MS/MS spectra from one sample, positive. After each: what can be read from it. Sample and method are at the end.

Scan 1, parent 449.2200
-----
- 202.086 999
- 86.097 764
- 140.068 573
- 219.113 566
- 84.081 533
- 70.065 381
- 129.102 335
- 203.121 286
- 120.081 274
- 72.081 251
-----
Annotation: Fragments with one fitting formula: 129.102 C6H13N2O+, 120.081 C8H10N+, 86.097 C5H12N+, 84.081 C5H10N+, 72.081 C4H10N+, 70.065 C4H8N+. Retention time: 158 s.

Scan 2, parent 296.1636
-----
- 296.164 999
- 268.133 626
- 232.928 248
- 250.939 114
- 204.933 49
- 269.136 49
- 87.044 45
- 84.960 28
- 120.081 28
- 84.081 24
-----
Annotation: C19H22NO2+; most likely C19H21NO2 as [M+H]+. No structure assigned. Estimated probability 0.70. Retention time: 174 s.
Peaks: 296.164 = precursor; 268.133 = C17H18NO2+ (C2H4 lost); 120.081 = C8H10N+; 87.044 = C4H7O2+

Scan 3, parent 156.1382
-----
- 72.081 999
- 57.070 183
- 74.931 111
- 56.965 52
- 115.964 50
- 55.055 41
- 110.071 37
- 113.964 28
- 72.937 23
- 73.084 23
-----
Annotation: C9H18NO+; most likely C9H17NO as [M+H]+. No structure assigned. Estimated probability 0.70. Retention time: 152 s.
Peaks: 72.081 = C4H10N+ (C5H8O lost); 57.070 = C4H9+ (C5H9NO lost); 55.055 = C4H7+

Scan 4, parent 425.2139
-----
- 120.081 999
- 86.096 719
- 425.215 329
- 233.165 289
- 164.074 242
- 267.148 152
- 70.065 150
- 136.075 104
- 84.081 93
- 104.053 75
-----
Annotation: Fragments with one fitting formula: 120.081 C8H10N+, 86.096 C5H12N+, 84.081 C5H10N+, 70.065 C4H8N+. Retention time: 153 s.

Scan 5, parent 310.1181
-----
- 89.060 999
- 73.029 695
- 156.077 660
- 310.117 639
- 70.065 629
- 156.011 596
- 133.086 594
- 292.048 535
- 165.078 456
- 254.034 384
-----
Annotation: Tentative composition C17H16N3O3+. Estimated probability 0.55. Retention time: 163 s.
Peaks: 310.117 = precursor; 165.078 = C9H11NO2+•; 156.077 = C6H10N3O2+; 73.029 = C3H5O2+; 70.065 = C4H8N+

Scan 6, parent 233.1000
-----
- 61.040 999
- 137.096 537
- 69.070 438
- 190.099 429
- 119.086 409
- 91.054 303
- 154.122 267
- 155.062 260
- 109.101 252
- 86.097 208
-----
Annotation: Fragments with one fitting formula: 119.086 C9H11+, 109.101 C8H13+, 91.054 C7H7+, 86.097 C5H12N+, 69.070 C5H9+. Retention time: 173 s.

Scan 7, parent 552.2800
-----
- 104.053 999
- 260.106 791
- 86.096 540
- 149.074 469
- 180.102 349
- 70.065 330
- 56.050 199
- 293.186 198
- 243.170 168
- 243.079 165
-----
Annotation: Fragments with one fitting formula: 86.096 C5H12N+, 70.065 C4H8N+, 56.050 C3H6N+. Retention time: 156 s.

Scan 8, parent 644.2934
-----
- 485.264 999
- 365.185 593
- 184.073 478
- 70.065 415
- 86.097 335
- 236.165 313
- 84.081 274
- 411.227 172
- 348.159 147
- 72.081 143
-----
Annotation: Candidate ion formulas, none certain: C34H43N3NaO8+ (97% of fragment height). Fragments with one fitting formula: 86.097 C5H12N+, 84.081 C5H10N+, 72.081 C4H10N+, 70.065 C4H8N+. Retention time: 170 s.

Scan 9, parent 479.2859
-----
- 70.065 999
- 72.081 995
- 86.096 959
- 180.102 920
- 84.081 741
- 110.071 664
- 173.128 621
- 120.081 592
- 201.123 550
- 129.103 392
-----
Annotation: Tentative composition C24H39N4O6+. The call may need more than this one scan. Estimated probability 0.59. Retention time: 156 s.
Peaks: 201.123 = C9H17N2O3+; 180.102 = C10H14NO2+; 173.128 = C8H17N2O2+; 129.103 = C6H13N2O+; 120.081 = C8H10N+; 110.071 = C5H8N3+; 86.096 = C5H12N+; 84.081 = C5H10N+; 72.081 = C4H10N+; 70.065 = C4H8N+

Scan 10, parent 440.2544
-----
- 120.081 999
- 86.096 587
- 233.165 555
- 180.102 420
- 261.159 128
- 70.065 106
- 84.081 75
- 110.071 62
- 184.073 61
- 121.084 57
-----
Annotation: Tentatively COC(=O)C(Cc1ccccc1)NC(=O)C(CC(C)C)NC(=O)C(N)Cc1ccccc1 or a related isomer (C25H33N3O4, [M+H]+). Estimated probability 0.52. Retention time: 172 s.
Peaks: 261.159 = C15H21N2O2+; 233.165 = C14H21N2O+; 180.102 = C10H14NO2+; 120.081 = C8H10N+; 110.071 = C5H8N3+; 86.096 = C5H12N+; 84.081 = C5H10N+; 70.065 = C4H8N+
Candidates for C25H33N3O4 [M+H]+, with the chance of each: COC(=O)C(Cc1ccccc1)NC(=O)C(CC(C)C)NC(=O)C(N)Cc1ccccc1 (0.24); COC(=O)C(Cc1ccccc1)NC(=O)C(Cc1ccccc1)NC(=O)C(N)CC(C)C (in silico) (0.06); none of these (0.70)

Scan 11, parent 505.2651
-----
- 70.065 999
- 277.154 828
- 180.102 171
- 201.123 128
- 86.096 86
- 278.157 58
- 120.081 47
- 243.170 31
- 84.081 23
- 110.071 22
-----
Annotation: C25H37N4O7+; most likely C25H36N4O7 as [M+H]+. No structure assigned. Estimated probability 0.70. Retention time: 154 s.
Peaks: 277.154 = C15H21N2O3+; 201.123 = C9H17N2O3+; 180.102 = C10H14NO2+; 120.081 = C8H10N+; 86.096 = C5H12N+; 70.065 = C4H8N+
Candidates for C25H36N4O7 [M+H]+, with the chance of each: CC(C)C(NC(=O)C(O)C(N)Cc1ccccc1)C(=O)N1CCCC1C(=O)N1CC(O)CC1C(=O)O (0.30); CCCC(NC(=O)C(O)C(N)Cc1ccccc1)C(=O)N1CCCC1C(=O)N1CC(O)CC1C(=O)O (0.10); none of these (0.60)

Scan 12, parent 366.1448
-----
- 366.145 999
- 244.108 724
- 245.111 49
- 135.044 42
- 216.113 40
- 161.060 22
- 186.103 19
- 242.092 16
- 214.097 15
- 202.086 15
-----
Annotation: [M+H]+ of C20H19N3O4; best candidate, uncertain: Leucettamine A, Cn1c(Cc2ccc3c(c2)OCO3)c(Cc2ccc3c(c2)OCO3)[nH]c1=N. Estimated probability 0.68. Retention time: 173 s.
Peaks: 366.145 = precursor; 244.108 = C13H14N3O2+; 216.113 = C12H14N3O+; 135.044 = C8H7O2+
Candidates for C20H19N3O4 [M+H]+, with the chance of each: Leucettamine A, Cn1c(Cc2ccc3c(c2)OCO3)c(Cc2ccc3c(c2)OCO3)[nH]c1=N (0.68); none of these (0.32)

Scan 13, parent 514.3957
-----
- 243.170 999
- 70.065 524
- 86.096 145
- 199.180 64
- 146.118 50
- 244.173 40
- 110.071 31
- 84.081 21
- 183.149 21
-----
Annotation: Fragments with one fitting formula: 86.096 C5H12N+, 70.065 C4H8N+. Retention time: 160 s.

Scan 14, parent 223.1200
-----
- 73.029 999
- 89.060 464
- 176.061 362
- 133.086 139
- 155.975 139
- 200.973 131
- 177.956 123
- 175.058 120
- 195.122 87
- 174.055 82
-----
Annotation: Fragments with one fitting formula: 89.060 C4H9O2+, 73.029 C3H5O2+. Retention time: 169 s.

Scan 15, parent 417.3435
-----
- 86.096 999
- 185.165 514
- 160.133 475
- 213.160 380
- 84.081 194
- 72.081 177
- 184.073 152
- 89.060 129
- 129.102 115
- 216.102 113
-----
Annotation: Fragments with one fitting formula: 160.133 C8H18NO2+, 129.102 C6H13N2O+, 89.060 C4H9O2+, 86.096 C5H12N+, 84.081 C5H10N+, 72.081 C4H10N+. Retention time: 162 s.

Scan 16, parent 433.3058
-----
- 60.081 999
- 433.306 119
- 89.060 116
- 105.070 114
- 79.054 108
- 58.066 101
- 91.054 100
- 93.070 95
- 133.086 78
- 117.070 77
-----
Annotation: Tentative composition C25H41N2O4+. Estimated probability 0.84. Retention time: 178 s.
Peaks: 433.306 = precursor; 117.070 = C9H9+; 105.070 = C8H9+; 93.070 = C7H9+; 91.054 = C7H7+; 79.054 = C6H7+; 60.081 = C3H10N+; 58.066 = C3H8N+

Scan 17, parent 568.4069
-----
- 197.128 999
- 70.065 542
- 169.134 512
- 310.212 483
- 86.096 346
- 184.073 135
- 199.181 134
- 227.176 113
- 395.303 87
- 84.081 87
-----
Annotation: Candidate ion formulas, none certain: C29H54N5O6+ (95% of fragment height). Fragments with one fitting formula: 169.134 C9H17N2O+, 86.096 C5H12N+, 84.081 C5H10N+, 70.065 C4H8N+. Retention time: 175 s.

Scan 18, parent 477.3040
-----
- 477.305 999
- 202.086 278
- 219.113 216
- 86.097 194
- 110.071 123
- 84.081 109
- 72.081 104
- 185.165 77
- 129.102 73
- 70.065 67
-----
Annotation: Tentative composition C25H41N4O5+. This scan alone may not settle the call. Estimated probability 0.72. Retention time: 157 s.
Peaks: 477.305 = precursor; 219.113 = C12H15N2O2+; 202.086 = C12H12NO2+; 185.165 = C10H21N2O+; 129.102 = C6H13N2O+; 110.071 = C5H8N3+; 86.097 = C5H12N+; 84.081 = C5H10N+; 72.081 = C4H10N+; 70.065 = C4H8N+

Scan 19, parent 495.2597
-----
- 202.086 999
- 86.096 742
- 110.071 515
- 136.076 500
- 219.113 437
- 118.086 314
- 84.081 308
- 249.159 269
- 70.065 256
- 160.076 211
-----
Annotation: Tentative composition C27H35N4O5+. Estimated probability 0.57. Retention time: 162 s.
Peaks: 249.159 = C14H21N2O2+; 219.113 = C12H15N2O2+; 202.086 = C12H12NO2+; 160.076 = C10H10NO+; 136.076 = C8H10NO+; 118.086 = C5H12NO2+; 110.071 = C5H8N3+; 86.096 = C5H12N+; 84.081 = C5H10N+; 70.065 = C4H8N+

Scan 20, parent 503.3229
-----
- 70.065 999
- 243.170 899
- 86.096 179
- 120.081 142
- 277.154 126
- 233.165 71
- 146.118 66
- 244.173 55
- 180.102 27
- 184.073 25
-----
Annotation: Candidate ion formulas, none certain: C27H43N4O5+ (92% of fragment height). Fragments with one fitting formula: 146.118 C7H16NO2+, 120.081 C8H10N+, 86.096 C5H12N+, 70.065 C4H8N+. Retention time: 166 s.

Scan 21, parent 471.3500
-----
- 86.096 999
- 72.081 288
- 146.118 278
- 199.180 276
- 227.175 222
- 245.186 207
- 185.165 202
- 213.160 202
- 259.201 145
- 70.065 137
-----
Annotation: Fragments with one fitting formula: 146.118 C7H16NO2+, 86.096 C5H12N+, 72.081 C4H10N+, 70.065 C4H8N+. Retention time: 169 s.

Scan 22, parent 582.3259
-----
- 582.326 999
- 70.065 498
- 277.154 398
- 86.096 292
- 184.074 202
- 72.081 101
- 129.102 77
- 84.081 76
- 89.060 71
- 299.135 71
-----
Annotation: Fragments with one fitting formula: 129.102 C6H13N2O+, 89.060 C4H9O2+, 86.096 C5H12N+, 84.081 C5H10N+, 72.081 C4H10N+, 70.065 C4H8N+. Retention time: 171 s.

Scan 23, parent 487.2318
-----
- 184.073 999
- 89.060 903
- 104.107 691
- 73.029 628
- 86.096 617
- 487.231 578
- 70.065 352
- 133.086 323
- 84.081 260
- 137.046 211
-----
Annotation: Fragments with one fitting formula: 137.046 C5H5N4O+, 133.086 C6H13O3+, 104.107 C5H14NO+, 89.060 C4H9O2+, 86.096 C5H12N+, 84.081 C5H10N+, 73.029 C3H5O2+, 70.065 C4H8N+. Retention time: 168 s.

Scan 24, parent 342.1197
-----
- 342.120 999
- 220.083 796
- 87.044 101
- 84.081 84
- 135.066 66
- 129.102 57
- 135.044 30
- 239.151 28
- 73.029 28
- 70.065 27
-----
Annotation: C16H16N5O4+; most likely C16H15N5O4 as [M+H]+. No structure assigned. Estimated probability 0.87. Retention time: 175 s.
Peaks: 342.120 = precursor; 220.083 = C9H10N5O2+; 135.066 = C6H7N4+; 87.044 = C4H7O2+; 84.081 = C5H10N+
Candidates for C16H15N5O4 [M+H]+, with the chance of each: clathridine A, CN1C(=O)N=C(Nc2nc(Cc3ccc4c(c3)OCO4)cn2C)C1=O (0.38); CNC1=NC(=Nc2nc(Cc3ccc4c(c3)OCO4)cn2C)C(=O)O1 (0.20); none of these (0.42)

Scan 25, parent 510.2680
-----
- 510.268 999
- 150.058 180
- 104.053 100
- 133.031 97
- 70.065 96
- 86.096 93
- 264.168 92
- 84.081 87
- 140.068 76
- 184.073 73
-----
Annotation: Fragments with one fitting formula: 86.096 C5H12N+, 84.081 C5H10N+, 70.065 C4H8N+. Retention time: 162 s.

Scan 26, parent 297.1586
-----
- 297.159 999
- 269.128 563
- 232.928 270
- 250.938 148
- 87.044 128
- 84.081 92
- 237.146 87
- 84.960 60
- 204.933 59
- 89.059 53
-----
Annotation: Tentative composition C18H21N2O2+. Estimated probability 0.57. Retention time: 177 s.
Peaks: 297.159 = precursor; 269.128 = C16H17N2O2+ (C2H4 lost); 87.044 = C4H7O2+; 84.081 = C5H10N+

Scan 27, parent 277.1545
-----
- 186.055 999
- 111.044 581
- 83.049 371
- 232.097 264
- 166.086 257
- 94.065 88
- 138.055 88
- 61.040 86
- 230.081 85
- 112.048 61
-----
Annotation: Candidate ion formulas, none certain: C15H21N2O3+ (60% of fragment height). Neutral losses: C2H7N to 232.097. Fragments with one fitting formula: 138.055 C7H8NO2+, 111.044 C6H7O2+, 94.065 C6H8N+, 83.049 C5H7O+. Retention time: 179 s.

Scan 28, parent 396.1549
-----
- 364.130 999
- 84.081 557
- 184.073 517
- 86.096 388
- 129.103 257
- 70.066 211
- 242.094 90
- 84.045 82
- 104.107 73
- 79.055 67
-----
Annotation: Candidate ion formulas, none certain: C21H22N3O5+ (81% of fragment height). Top candidate: [M+H]+ of C21H21N3O5. Assuming C21H22N3O5+: fragments: 364.130 C20H18N3O4+, 129.103 C6H13N2O+, 104.107 C5H14NO+, 86.096 C5H12N+, 84.081 C5H10N+, 84.045 C4H6NO+, 79.055 C6H7+, 70.066 C4H8N+. Neutral losses: CH4O to 364.130. Retention time: 173 s.

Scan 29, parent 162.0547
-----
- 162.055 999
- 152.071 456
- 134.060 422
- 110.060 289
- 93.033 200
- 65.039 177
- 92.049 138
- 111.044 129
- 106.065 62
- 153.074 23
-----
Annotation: The ion is C9H8NO2+. Estimated probability 0.99. Retention time: 164 s.
Peaks: 162.055 = precursor; 134.060 = C8H8NO+ (CO lost); 106.065 = C7H8N+ (C2O2 lost); 93.033 = C6H5O+ (C3H3NO lost); 92.049 = C6H6N+ (C3H2O2 lost); 65.039 = C5H5+ (C4H3NO2 lost)

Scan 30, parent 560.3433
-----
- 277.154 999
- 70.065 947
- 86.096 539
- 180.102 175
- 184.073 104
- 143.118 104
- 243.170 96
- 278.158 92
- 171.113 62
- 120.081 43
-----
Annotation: Tentative composition C29H46N5O6+. Estimated probability 0.53. Retention time: 171 s.
Peaks: 277.154 = C15H21N2O3+; 243.170 = C12H23N2O3+; 184.073 = C9H12O4+•; 180.102 = C10H14NO2+; 171.113 = C8H15N2O2+; 143.118 = C7H15N2O+; 120.081 = C8H10N+; 86.096 = C5H12N+; 70.065 = C4H8N+

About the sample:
Source given for the study: environmental samples
Mass spectrometer: Q Exactive
Preparation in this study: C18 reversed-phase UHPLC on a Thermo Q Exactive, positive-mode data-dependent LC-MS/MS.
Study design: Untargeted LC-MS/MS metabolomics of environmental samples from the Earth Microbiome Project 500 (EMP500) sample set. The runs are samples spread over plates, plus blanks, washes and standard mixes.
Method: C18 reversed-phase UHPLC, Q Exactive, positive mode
Data set: EMP 500 Metabolomics
